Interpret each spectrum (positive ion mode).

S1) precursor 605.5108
strong (>30%): 605.5109 [C36H70NaO5+ (precursor)] 323.2561 [C18H36NaO3+]
medium (5-30%): 603.4961 324.2571 321.2402 [C18H34NaO3+] 236.2378
weak (<5%): 603.4023 602.4761 590.5834 589.5208 588.4954 587.4976 569.4878 558.4943 557.4915 325.2633 322.2412 305.2486 254.2504 250.2530 237.2410
Likely formula C36H70O5 ([M+Na]+, ion C36H70NaO5+). This ion alone may not settle the call. It comes off at 10.2 min.

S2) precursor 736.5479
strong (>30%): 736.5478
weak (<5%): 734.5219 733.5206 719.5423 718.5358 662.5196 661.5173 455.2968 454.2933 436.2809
Likely formula C44H75NO6 ([M+Na]+, ion C44H75NNaO6+). It comes off at 10.3 min.

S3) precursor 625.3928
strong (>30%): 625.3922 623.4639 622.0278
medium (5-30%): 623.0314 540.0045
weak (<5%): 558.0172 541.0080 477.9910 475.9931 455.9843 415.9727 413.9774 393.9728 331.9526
Best ion formula, uncertain: C32H58NaO10+. This ion alone may not settle the call. Much of the strong signal is not assigned to this ion. It comes off at 10.3 min.

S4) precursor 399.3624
strong (>30%): 399.3606 [C28H47O+ (precursor)] 109.0653 [C7H9O+] 97.0663
medium (5-30%): 381.3500 255.2107 [C19H27+] 163.1117 [C11H15O+] 161.1354 159.1151 149.1326 [C11H17+] 147.1162 135.1161 133.1038 123.0815 [C8H11O+] 110.0686 81.0709 [C6H9+]
weak (<5%): 382.3527 227.1797 [C17H23+] 217.1619 121.1027 107.0856 [C8H11+] 98.0713 91.0563
Likely formula C28H46O ([M+H]+, ion C28H47O+). Class: Steroids and steroid derivatives. A better scan would help confirm this. It comes off at 10.3 min.
Chance of each structure for C28H46O [M+H]+: campest-4-en-3-one, CC(C)C(C)CCC(C)C1CCC2C3CCC4=CC(=O)CCC4(C)C3CCC12C (43%) | CCC(C)CCCC(C)C1CCC2C3CCC4=CC(=O)CCC4(C)C3CCC12C (9%) | CCC(CCCC1CCC2C3CCC4=CC(=O)CCC4(C)C3CCC12C)C(C)C (4%) | CC(C)CCCC(C)C1CCC2C3C(C)CC4=CC(=O)CCC4(C)C3CCC12C (4%) | CC(C)CCCC(C)C1CCC2C3CC(C)C4=CC(=O)CCC4(C)C3CCC12C (4%) | not listed (36%)

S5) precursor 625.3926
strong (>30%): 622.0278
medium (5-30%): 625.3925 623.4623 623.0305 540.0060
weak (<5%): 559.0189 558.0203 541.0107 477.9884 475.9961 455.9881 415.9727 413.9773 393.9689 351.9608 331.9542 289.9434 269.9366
Best ion formula, uncertain: C32H58NaO10+. This ion alone may not settle the call. Much of the strong signal is not assigned to this ion. It comes off at 10.3 min.

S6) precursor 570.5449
strong (>30%): 553.5357 552.5350 [C35H70NO3+ (H2O lost)] 534.5247 [C35H68NO2+ (2 H2O lost)] 284.2950 [C18H38NO+] 266.2842 [C18H36N+]
medium (5-30%): 568.5646 550.5192 535.5312 516.5126 326.2718 308.2910 302.3050 [C18H40NO2+] 298.3113 [C19H40NO+] 285.2978 280.3007 [C19H38N+] 268.2642 [C17H34NO+] 267.2858 254.2861 [C17H36N+] 233.2276 [C17H29+] 163.1478 [C12H19+] 109.1035 97.1024 [C7H13+]
A weak lead: Cer 35:0;O3, C35H71NO4, [M+H]+. It comes off at 10.4 min.

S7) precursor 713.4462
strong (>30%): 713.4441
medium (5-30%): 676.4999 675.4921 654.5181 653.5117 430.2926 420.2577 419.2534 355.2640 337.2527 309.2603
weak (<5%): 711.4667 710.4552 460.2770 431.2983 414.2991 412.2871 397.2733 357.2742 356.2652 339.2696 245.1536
Not annotated. It comes off at 10.4 min.

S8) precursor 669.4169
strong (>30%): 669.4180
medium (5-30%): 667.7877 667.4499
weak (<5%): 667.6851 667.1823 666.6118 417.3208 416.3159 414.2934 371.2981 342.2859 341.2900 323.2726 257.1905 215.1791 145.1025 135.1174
Best ion formula, uncertain: C34H62NaO11+. This ion alone may not settle the call. It comes off at 10.5 min.

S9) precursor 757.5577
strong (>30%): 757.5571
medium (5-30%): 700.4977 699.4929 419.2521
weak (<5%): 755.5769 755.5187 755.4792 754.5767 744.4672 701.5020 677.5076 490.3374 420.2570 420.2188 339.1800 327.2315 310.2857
Best ion formula, uncertain: C44H78NaO8+. This ion alone may not settle the call. It comes off at 10.5 min.

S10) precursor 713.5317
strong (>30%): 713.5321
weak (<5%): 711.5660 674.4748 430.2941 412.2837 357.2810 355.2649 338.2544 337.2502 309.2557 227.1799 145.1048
Tentative formulas, best first: C39H73N2O9+ 0.15. It comes off at 10.5 min.

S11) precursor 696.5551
strong (>30%): 416.3158 [C26H42NO3+] 414.2998 [C26H40NO3+] 341.2828 339.2674
medium (5-30%): 419.2520 417.3181 415.2996 342.2864 340.2723 324.2757 323.2738 [C24H35+] 321.2591 [C24H33+] 320.2195 306.2050 252.1604 [C14H22NO3+] 243.1763 [C17H23O+] 215.1798 [C16H23+] 213.1623 201.1652 [C15H21+] 158.0817 [C7H12NO3+] 149.1328 [C11H17+] 135.1170 [C10H15+]
[M+H]+ of C44H73NO5; a weak lead is CCCCCC=CCC=CCCCCCCCC(=O)OC1CCC2(C)C(CCC3C2CCC2(C)C(C(C)CCC(=O)NCC(=O)O)CCC32)C1 or something close to it. Class: Steroids and steroid derivatives. It comes off at 10.5 min.
Chance of each structure for C44H73NO5 [M+H]+: CCCCCC=CCC=CCCCCCCCC(=O)OC1CCC2(C)C(CCC3C2CCC2(C)C(C(C)CCC(=O)NCC(=O)O)CCC32)C1 (31%) | not listed (69%)

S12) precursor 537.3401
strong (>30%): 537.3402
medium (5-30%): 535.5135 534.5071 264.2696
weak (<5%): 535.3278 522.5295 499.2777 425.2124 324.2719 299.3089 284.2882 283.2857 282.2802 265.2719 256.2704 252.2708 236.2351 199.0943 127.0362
Best ion formula, uncertain: C28H50NaO8+. This ion alone may not settle the call. It comes off at 10.7 min.

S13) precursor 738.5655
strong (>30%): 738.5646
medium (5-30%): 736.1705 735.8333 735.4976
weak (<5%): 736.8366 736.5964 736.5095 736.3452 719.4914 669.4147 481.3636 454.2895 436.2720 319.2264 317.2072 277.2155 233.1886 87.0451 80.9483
Best ion formula, uncertain: C44H77NNaO6+. This ion alone may not settle the call. It comes off at 10.7 min.

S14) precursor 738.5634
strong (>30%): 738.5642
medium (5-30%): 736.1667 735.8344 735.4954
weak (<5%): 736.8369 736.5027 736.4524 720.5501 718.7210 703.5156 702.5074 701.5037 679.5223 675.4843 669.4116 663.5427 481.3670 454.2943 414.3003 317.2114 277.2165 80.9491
Best ion formula, uncertain: C44H77NNaO6+. This ion alone may not settle the call. It comes off at 10.8 min.

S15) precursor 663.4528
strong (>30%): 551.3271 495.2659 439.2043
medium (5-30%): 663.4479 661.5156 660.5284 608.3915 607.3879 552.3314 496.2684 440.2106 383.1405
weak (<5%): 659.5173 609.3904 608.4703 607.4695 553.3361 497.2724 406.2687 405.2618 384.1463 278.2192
The ion is C42H64O4P+. A better scan would help confirm this. It comes off at 10.9 min.

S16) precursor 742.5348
strong (>30%): 742.5365 [C39H78NNaO8P+ (precursor)]
medium (5-30%): 460.2803 [C21H44NNaO6P+]
weak (<5%): 740.8375 740.5080 740.1696 739.5464 739.4991 703.5198 474.3405 463.3505 462.2902 461.2848 458.2611 419.2433
Best ion formula, uncertain: C39H78NNaO8P+. A better scan would help confirm this. It comes off at 11.0 min.

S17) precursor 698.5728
strong (>30%): 416.3153 [C26H42NO3+] 341.2847 [C24H37O+] 323.2738 [C24H35+]
medium (5-30%): 418.3188 417.3185 342.2870 324.2781 163.1498 158.0809 [C7H12NO3+] 135.1175 [C10H15+] 121.1018 [C9H13+]
weak (<5%): 695.5338 320.2209 306.2049 252.1603 240.1590 [C13H22NO3+] 227.1807 213.1628 201.1674 191.1463 175.1501 149.1326
[M+H]+ of C44H75NO5; a weak lead is CCCCCCCCC=CCCCCCCCC(=O)OC1CCC2(C)C(CCC3C2CCC2(C)C(C(C)CCC(=O)NCC(=O)O)CCC32)C1 or something close to it. Class: Steroids and steroid derivatives. It comes off at 11.0 min.
Chance of each structure for C44H75NO5 [M+H]+: CCCCCCCCC=CCCCCCCCC(=O)OC1CCC2(C)C(CCC3C2CCC2(C)C(C(C)CCC(=O)NCC(=O)O)CCC32)C1 (64%) | not listed (36%)

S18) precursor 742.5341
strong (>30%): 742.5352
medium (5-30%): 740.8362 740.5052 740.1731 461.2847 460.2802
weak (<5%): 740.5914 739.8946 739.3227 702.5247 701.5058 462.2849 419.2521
Best ion formula, uncertain: C39H78NNaO8P+. A better scan would help confirm this. It comes off at 11.0 min.

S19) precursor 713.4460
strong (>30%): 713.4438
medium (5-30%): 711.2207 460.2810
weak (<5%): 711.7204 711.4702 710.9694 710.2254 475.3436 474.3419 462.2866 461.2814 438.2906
Best ion formula, uncertain: C36H66NaO12+. This ion alone may not settle the call. It comes off at 11.0 min.

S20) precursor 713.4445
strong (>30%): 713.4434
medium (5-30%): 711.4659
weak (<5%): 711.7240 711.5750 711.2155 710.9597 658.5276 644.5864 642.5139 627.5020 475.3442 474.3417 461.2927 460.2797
Best ion formula, uncertain: C36H66NaO12+. This ion alone may not settle the call. It comes off at 11.1 min.

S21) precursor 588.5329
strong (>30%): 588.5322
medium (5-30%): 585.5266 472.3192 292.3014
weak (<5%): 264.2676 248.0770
The ion is C36H71NNaO3+. This ion alone may not settle the call. It comes off at 11.3 min.

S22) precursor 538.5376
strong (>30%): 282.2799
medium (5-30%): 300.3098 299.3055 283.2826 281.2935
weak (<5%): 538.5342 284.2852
[M+H]+ of C34H68N2O2; a weak lead is N-[2-(hexadecanoylamino)ethyl]hexadecanamide, CCCCCCCCCCCCCCCC(=O)NCCNC(=O)CCCCCCCCCCCCCCC or something close to it. What was isolated is the M+1 isotope of that ion. It comes off at 11.3 min.

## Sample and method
Species: Homo sapiens
Acquired on: maXis
Preparation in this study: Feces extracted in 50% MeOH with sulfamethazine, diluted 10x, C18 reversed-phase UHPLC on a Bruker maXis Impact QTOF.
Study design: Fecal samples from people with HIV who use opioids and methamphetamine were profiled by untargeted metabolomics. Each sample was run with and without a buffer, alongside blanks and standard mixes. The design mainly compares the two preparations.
Method: C18 RP-UHPLC, Bruker maXis Impact
Extract: 50% methanol
Material: feces
Clinical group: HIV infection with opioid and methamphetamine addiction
Treatment: with buffer
Project: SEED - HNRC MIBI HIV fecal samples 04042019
